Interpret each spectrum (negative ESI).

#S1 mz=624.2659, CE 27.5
strong (>30%): 59.0138 [C2H3O2-]
medium (5-30%): 564.2446 [C28H38NO11- loss of C2H4O2]
What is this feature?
Ion formula probably C30H42NO13-.

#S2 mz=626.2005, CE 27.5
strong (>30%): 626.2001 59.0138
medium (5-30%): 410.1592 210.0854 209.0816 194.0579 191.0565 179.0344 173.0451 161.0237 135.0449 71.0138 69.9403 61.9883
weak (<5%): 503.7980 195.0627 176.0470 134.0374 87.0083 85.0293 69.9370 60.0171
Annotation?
Fragments with one fitting formula: 87.0083 C3H3O3-, 85.0293 C4H5O2-, 71.0138 C3H3O2-, 59.0138 C2H3O2-.

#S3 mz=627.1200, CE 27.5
strong (>30%): 197.0454 [C9H9O5-] 121.0295 [C7H5O2-]
medium (5-30%): 153.0557 [C8H9O3-] 115.0035 [C4H3O4-] 71.0138 [C3H3O2-] 59.0138 [C2H3O2-]
weak (<5%): 313.0543
Best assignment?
Ion formula probably C26H27O18-.

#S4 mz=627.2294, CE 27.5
strong (>30%): 405.1554 [C21H25O8-] 243.1023 [C15H15O3-] 61.9883
medium (5-30%): 152.0479 [C8H8O3-•] 151.0402 [C8H7O3-] 126.9040
Which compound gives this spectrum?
Ion formula probably C29H39O15-.

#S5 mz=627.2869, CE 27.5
strong (>30%): 179.0561 [C6H11O6-] 89.0244 [C3H5O3-] 71.0138 [C3H3O2-] 59.0137 [C2H3O2-]
medium (5-30%): 567.2661 [C25H43O14- loss of C2H4O2] 405.2128 [C19H33O9-] 161.0457 [C6H9O5-] 143.0347 [C6H7O4-] 119.0350 [C4H7O4-] 113.0246 [C5H5O3-] 101.0244 [C4H5O3-] 85.0295 [C4H5O2-]
Which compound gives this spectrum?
Ion C27H47O16-, likely [M+CH3COO]- of C25H44O14; structure open.

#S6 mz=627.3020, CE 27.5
strong (>30%): 351.2173 [C20H31O5-] 179.0562 [C6H11O6-] 119.0351 [C4H7O4-] 89.0245 [C3H5O3-] 71.0138 [C3H3O2-] 59.0138 [C2H3O2-]
medium (5-30%): 305.2111 293.0868 161.0455 [C6H9O5-] 143.0349 [C6H7O4-] 131.0352 [C5H7O4-] 113.0244 [C5H5O3-] 101.0244 [C4H5O3-] 85.0295 [C4H5O2-] 61.9882
weak (<5%): 333.2065 [C20H29O4-] 287.2014 [C19H27O2-]
Identity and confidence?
Ion formula probably C31H47O13-.

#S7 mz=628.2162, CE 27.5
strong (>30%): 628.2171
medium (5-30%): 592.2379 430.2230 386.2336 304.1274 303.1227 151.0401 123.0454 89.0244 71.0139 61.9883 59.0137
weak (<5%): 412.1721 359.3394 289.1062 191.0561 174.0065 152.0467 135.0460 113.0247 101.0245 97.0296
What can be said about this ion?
Fragments with one fitting formula: 152.0467 C6H6N3O2-, 123.0454 C7H7O2-, 113.0247 C5H5O3-, 101.0245 C4H5O3-, 97.0296 C5H5O2-, 89.0244 C3H5O3-, 71.0139 C3H3O2-, 59.0137 C2H3O2-. Possible markers: 113.0247 (hexuronic acid or hexose fragment), 89.0244 (lactate).

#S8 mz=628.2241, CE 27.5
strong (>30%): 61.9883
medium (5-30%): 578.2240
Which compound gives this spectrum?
No annotation.

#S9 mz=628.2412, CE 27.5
strong (>30%): 610.2300 [C33H32N5O7- loss of H2O] 515.1937 [C28H27N4O6- loss of C5H7NO2] 500.1831 [C28H26N3O6- loss of C5H8N2O2] 246.0925 [C17H12NO-] 155.0827 [C7H11N2O2-]
medium (5-30%): 628.2378 [precursor] 611.2169 [C33H31N4O8- loss of NH3] 584.2510 [C32H34N5O6- loss of CO2] 566.2432 [C32H32N5O5- loss of CH2O3] 541.2488 540.2637 [C31H34N5O4- loss of C2O4] 517.2102 [C28H29N4O6- loss of C5H5NO2] 472.1871 [C27H26N3O5- loss of C6H8N2O3] 471.2044 456.1904 446.1719 [C25H24N3O5- loss of C8H10N2O3] 420.1937 [C24H26N3O4-] 290.0818 [C18H12NO3-] 171.0562 [C10H7N2O-] 155.0378 112.0405 [C5H6NO2-] 111.0199 [C4H3N2O2-]
What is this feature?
Ion formula probably C33H34N5O8-.

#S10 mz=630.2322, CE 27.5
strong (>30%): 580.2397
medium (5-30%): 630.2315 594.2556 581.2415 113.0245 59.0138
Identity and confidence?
Candidate ion formulas, none certain: C28H41NO13P- (score 0.67, explains 93%). Top candidate: [M-H]- of C28H42NO13P. If C28H41NO13P-: peaks explained: 113.0245 C5H5O3-, 59.0138 C2H3O2-.

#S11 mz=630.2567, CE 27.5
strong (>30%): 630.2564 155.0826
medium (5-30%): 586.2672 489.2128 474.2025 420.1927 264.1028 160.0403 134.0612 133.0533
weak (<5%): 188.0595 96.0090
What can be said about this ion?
Candidate ion formulas, none certain: C33H36N5O8- (score 0.17, explains 100%). Precursor loses CO2 to 586.2672. Fragments with one fitting formula: 155.0826 C7H11N2O2-.

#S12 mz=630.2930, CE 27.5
strong (>30%): 630.2935 [precursor] 543.2978 [C32H39N4O4- loss of C2HNO3] 281.1294 [C17H17N2O2-] 264.1028 [C17H14NO2-] 155.0827 [C7H11N2O2-] 134.0611 [C8H8NO-] 133.0535 [C8H7NO-•]
medium (5-30%): 586.3034 [C33H40N5O5- loss of CO2] 387.1660 278.1870 [C15H24N3O2-] 208.1091 [C10H14N3O2-] 189.0671 [C10H9N2O2-] 188.0585 [C8H6N5O-] 178.0502 [C9H8NO3-] 165.1032 [C9H13N2O-] 160.0402 [C9H6NO2-] 132.0452 [C8H6NO-] 131.0374 [C8H5NO-•] 111.0200 [C4H3N2O2-] 95.0250 [C4H3N2O-] 93.0346 [C6H5O-] 61.9883
What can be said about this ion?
Ion formula probably C34H40N5O7-.

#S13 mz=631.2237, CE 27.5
strong (>30%): 469.1712 [C22H29O11- loss of C6H10O5] 307.1187 [C16H19O6-] 221.0817 [C12H13O4-] 177.0920 [C11H13O2-]
medium (5-30%): 383.1337 [C18H23O9-] 122.0374 103.0400 [C4H7O3-] 61.9882
weak (<5%): 470.1736 159.0813 [C11H11O-]
Identity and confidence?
Ion formula probably C28H39O16-.

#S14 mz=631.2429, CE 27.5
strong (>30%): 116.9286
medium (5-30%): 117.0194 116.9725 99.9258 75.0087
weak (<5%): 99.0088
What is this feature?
Fragments with one fitting formula: 117.0194 C4H5O4-, 75.0087 C2H3O3-.

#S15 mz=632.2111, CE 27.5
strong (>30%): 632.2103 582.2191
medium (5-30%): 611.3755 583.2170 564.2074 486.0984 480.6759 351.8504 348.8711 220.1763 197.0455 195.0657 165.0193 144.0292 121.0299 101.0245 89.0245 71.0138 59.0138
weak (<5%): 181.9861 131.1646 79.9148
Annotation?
Fragments with one fitting formula: 101.0245 C4H5O3-, 89.0245 C3H5O3-, 71.0138 C3H3O2-, 59.0138 C2H3O2-.

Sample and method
Organism listed for the study: Stemona japonica
Instrument: Q Exactive
Title: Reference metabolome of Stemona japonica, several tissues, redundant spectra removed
